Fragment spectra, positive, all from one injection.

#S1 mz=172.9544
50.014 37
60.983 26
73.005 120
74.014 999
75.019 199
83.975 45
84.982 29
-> Reads as inorganic or metal-containing ion. This scan alone may not settle the call. Confidence 0.66. Elutes at 1.9 min.

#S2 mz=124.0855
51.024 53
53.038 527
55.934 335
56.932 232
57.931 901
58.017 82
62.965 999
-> Reads as inorganic or metal-containing ion. This scan alone may not settle the call. Confidence 0.75. Elutes at 1.8 min.

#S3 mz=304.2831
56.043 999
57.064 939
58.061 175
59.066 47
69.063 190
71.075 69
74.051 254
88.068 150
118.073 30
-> Best ion formula, uncertain: C17H38NO3+. Another ion of the same compound would help confirm this. Some main peaks are unassigned, so the spectrum may be mixed. Elutes at 2.2 min.

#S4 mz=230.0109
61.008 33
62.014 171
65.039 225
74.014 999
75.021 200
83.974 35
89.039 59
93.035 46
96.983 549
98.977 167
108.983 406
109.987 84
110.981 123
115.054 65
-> Fragments with one fitting formula: 89.039 C7H5+, 65.039 C5H5+. Ranked ion formulas (unconfirmed): C8H8NO5S+ 0.67; C10H10Cl2NO+ 0.15. Top candidate: [M+H]+ of C8H7NO5S. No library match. Elutes at 1.9 min.

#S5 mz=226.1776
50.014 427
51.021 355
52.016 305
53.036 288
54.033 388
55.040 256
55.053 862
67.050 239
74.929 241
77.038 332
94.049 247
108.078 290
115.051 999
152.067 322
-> Fragments with one fitting formula: 55.053 C4H7+, 54.033 C3H4N+. No confident formula. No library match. Elutes at 1.8 min.

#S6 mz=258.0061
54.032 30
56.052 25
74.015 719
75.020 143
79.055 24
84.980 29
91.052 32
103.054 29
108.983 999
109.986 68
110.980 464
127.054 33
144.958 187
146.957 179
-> Best ion formula, uncertain: C11H10Cl2NO2+. Confidence 0.50. Elutes at 1.9 min.

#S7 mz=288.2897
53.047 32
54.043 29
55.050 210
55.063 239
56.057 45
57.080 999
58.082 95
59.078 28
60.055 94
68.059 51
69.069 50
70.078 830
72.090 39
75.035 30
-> The ion is C17H38NO2+. This scan alone may not settle the call. Some main peaks are unassigned, so the spectrum may be mixed. Elutes at 2.1 min.

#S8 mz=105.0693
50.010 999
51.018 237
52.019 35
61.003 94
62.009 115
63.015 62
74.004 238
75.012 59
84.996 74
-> The ion is C8H9+. Some main peaks are unassigned, so the spectrum may be mixed. Elutes at 2.0 min.

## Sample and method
Sample origin: Antarctic bacteria
Acquired on: Agilent QTOF
Study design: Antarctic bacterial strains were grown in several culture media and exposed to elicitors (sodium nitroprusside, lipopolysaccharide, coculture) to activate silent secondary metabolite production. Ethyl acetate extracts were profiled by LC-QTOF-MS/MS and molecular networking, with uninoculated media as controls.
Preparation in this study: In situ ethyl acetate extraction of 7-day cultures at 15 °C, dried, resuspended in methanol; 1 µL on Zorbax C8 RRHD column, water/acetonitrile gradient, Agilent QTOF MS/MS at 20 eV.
Medium: ES
Study: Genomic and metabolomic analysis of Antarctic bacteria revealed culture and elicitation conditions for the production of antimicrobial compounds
